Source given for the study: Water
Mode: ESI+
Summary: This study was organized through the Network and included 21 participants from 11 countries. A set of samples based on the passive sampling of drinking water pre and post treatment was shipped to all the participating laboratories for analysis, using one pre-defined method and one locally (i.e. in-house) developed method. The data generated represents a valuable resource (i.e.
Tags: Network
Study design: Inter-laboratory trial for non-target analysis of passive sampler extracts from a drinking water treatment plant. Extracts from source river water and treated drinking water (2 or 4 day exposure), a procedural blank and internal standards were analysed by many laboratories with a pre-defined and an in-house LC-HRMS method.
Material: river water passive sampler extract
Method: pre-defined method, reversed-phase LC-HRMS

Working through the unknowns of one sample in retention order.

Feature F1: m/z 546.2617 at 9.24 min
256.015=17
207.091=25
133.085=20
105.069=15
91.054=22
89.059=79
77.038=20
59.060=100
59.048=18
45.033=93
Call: By mass alone: 91.054 C7H7+. Often a marker: 91.054 (benzyl or tropylium); isomers are possible.

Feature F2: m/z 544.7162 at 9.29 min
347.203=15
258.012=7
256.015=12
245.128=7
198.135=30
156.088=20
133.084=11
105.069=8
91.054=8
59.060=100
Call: By mass alone: 91.054 C7H7+.

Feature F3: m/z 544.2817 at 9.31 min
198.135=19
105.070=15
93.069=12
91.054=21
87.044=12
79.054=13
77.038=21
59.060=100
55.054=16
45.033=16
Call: By mass alone: 105.070 C8H9+, 91.054 C7H7+. Often a marker: 91.054 (benzyl or tropylium); isomers are possible.

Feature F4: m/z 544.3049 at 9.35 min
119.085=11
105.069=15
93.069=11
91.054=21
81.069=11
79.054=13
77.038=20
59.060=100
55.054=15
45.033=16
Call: By mass alone: 91.054 C7H7+. Often a marker: 91.054 (benzyl or tropylium); isomers are possible.

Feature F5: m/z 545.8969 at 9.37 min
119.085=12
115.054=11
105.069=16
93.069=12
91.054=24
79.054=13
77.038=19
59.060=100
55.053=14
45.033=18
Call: By mass alone: 105.069 C8H9+, 91.054 C7H7+. Often a marker: 91.054 (benzyl or tropylium); isomers are possible.

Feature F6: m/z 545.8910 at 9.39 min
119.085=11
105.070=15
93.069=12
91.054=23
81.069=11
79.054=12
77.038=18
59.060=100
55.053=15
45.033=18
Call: By mass alone: 105.070 C8H9+, 91.054 C7H7+. Often a marker: 91.054 (benzyl or tropylium); isomers are possible.

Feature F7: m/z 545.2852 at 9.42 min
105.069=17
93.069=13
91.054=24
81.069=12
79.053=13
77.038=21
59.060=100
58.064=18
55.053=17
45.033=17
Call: By mass alone: 91.054 C7H7+. Often a marker: 91.054 (benzyl or tropylium); isomers are possible.

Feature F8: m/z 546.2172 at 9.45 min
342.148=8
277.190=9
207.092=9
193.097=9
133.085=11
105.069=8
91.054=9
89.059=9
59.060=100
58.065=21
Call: Ion formula probably C24H36NO13+. This spectrum alone may not be enough to confirm it. Much of the strong signal is not assigned to this ion.

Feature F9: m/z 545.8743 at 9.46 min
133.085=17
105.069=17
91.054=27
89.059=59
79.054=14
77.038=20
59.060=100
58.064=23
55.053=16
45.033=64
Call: By mass alone: 91.054 C7H7+. Often a marker: 91.054 (benzyl or tropylium); isomers are possible.

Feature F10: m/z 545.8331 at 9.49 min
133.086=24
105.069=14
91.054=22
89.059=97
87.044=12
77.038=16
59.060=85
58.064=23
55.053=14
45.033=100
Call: By mass alone: 91.054 C7H7+. Often a marker: 91.054 (benzyl or tropylium); isomers are possible.

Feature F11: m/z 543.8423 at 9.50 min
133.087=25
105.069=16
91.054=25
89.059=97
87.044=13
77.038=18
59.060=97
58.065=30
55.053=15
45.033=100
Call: By mass alone: 91.054 C7H7+. Often a marker: 91.054 (benzyl or tropylium); isomers are possible.

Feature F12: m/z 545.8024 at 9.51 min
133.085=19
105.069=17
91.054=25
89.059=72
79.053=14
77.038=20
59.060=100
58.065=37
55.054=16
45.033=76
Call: By mass alone: 105.069 C8H9+, 91.054 C7H7+. Often a marker: 91.054 (benzyl or tropylium); isomers are possible.

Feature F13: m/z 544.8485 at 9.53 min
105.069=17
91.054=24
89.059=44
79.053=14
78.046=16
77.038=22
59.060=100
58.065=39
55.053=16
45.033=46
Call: By mass alone: 91.054 C7H7+. Often a marker: 91.054 (benzyl or tropylium); isomers are possible.

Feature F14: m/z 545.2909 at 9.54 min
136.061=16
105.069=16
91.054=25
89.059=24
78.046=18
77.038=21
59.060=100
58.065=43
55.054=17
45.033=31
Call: By mass alone: 91.054 C7H7+. Often a marker: 91.054 (benzyl or tropylium); isomers are possible.

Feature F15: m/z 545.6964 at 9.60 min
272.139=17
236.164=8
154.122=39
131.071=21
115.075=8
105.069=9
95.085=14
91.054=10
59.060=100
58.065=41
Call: By mass alone: 154.122 C9H16NO+, 131.071 C6H11O3+, 91.054 C7H7+.

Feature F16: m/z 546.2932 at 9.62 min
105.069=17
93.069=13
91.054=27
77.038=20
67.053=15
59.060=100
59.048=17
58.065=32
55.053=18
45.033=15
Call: Ion formula probably C23H48NO11S+. This spectrum alone may not be enough to confirm it. (p = 0.65).
Peaks:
  45.033 C2H5O+
  55.053 C4H7+
  59.048 C3H7O+
  67.053 C5H7+
  77.038 C6H5+
  91.054 C7H7+
  93.069 C7H9+
  105.069 C8H9+

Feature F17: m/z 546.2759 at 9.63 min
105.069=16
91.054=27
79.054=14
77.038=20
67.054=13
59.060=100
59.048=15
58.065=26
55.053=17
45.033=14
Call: By mass alone: 91.054 C7H7+. Often a marker: 91.054 (benzyl or tropylium); isomers are possible.

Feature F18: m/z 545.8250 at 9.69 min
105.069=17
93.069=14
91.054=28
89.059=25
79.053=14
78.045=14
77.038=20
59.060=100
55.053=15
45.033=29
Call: By mass alone: 91.054 C7H7+. Often a marker: 91.054 (benzyl or tropylium); isomers are possible.

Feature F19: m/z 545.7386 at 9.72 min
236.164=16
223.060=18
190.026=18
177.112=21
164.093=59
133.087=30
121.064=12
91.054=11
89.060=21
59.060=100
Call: By mass alone: 164.093 C7H10N5+, 91.054 C7H7+, 89.060 C4H9O2+, 59.060 C2H7N2+. Often a marker: 89.060 (polyethylene glycol unit); isomers are possible.

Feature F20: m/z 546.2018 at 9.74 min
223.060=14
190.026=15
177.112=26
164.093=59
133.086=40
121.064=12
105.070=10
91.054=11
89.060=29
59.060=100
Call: By mass alone: 164.093 C7H10N5+, 105.070 C8H9+, 91.054 C7H7+, 89.060 C4H9O2+, 59.060 C2H7N2+. Often a marker: 89.060 (polyethylene glycol unit); isomers are possible.

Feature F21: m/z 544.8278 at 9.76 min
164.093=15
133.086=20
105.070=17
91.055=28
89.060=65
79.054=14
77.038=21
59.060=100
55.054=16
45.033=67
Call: By mass alone: 164.093 C7H10N5+, 105.070 C8H9+, 91.055 C7H7+, 89.060 C4H9O2+, 79.054 C6H7+, 77.038 C6H5+, 59.060 C2H7N2+, 55.054 C4H7+, 45.033 C2H5O+. Often a marker: 91.055 (benzyl or tropylium), 89.060 (polyethylene glycol unit); isomers are possible.

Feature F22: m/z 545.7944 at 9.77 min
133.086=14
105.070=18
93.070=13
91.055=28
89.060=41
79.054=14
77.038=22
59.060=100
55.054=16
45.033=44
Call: By mass alone: 105.070 C8H9+, 93.070 C7H9+, 91.055 C7H7+, 89.060 C4H9O2+, 79.054 C6H7+, 77.038 C6H5+, 59.060 C2H7N2+, 55.054 C4H7+, 45.033 C2H5O+. Often a marker: 91.055 (benzyl or tropylium), 89.060 (polyethylene glycol unit); isomers are possible.

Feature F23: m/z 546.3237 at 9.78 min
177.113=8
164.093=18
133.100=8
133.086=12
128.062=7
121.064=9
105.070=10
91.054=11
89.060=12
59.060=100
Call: By mass alone: 164.093 C7H10N5+, 105.070 C8H9+, 91.054 C7H7+, 89.060 C4H9O2+, 59.060 C2H7N2+.

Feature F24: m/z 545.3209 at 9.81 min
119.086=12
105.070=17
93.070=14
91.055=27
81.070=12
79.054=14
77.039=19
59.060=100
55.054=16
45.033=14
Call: By mass alone: 119.086 C9H11+, 105.070 C8H9+, 93.070 C7H9+, 91.055 C7H7+, 81.070 C6H9+, 79.054 C6H7+, 77.039 C6H5+, 59.060 C2H7N2+, 55.054 C4H7+, 45.033 C2H5O+. Often a marker: 91.055 (benzyl or tropylium); isomers are possible. Ranked ion formulas (unconfirmed): C30H45N2O7+, score 0.17.

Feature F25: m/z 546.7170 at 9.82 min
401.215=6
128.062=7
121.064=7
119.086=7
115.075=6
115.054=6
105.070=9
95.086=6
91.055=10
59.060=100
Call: By mass alone: 119.086 C9H11+, 115.075 C6H11O2+, 115.054 C9H7+, 105.070 C8H9+, 95.086 C7H11+, 91.055 C7H7+, 59.060 C2H7N2+.

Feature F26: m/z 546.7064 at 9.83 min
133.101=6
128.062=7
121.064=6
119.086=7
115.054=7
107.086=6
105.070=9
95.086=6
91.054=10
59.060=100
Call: By mass alone: 119.086 C9H11+, 115.054 C9H7+, 107.086 C8H11+, 105.070 C8H9+, 95.086 C7H11+, 91.054 C7H7+, 59.060 C2H7N2+.

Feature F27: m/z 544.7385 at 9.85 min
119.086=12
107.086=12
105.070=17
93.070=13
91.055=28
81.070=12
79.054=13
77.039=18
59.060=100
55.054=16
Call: By mass alone: 119.086 C9H11+, 107.086 C8H11+, 105.070 C8H9+, 93.070 C7H9+, 91.055 C7H7+, 81.070 C6H9+, 79.054 C6H7+, 77.039 C6H5+, 59.060 C2H7N2+, 55.054 C4H7+. Often a marker: 91.055 (benzyl or tropylium); isomers are possible.

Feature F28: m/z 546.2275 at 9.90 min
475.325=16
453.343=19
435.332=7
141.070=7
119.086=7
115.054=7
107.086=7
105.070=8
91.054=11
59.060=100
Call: By mass alone: 141.070 C11H9+, 119.086 C9H11+, 115.054 C9H7+, 107.086 C8H11+, 105.070 C8H9+, 91.054 C7H7+, 59.060 C2H7N2+.

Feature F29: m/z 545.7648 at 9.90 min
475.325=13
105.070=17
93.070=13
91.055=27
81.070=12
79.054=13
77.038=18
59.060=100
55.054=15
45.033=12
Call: By mass alone: 105.070 C8H9+, 93.070 C7H9+, 91.055 C7H7+, 81.070 C6H9+, 79.054 C6H7+, 77.038 C6H5+, 59.060 C2H7N2+, 55.054 C4H7+, 45.033 C2H5O+. Often a marker: 91.055 (benzyl or tropylium); isomers are possible.

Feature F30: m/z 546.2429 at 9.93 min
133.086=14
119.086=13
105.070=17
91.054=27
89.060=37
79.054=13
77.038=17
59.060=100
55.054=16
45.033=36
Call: By mass alone: 119.086 C9H11+, 105.070 C8H9+, 91.054 C7H7+, 89.060 C4H9O2+, 79.054 C6H7+, 77.038 C6H5+, 59.060 C2H7N2+, 55.054 C4H7+, 45.033 C2H5O+. Often a marker: 91.054 (benzyl or tropylium), 89.060 (polyethylene glycol unit); isomers are possible.
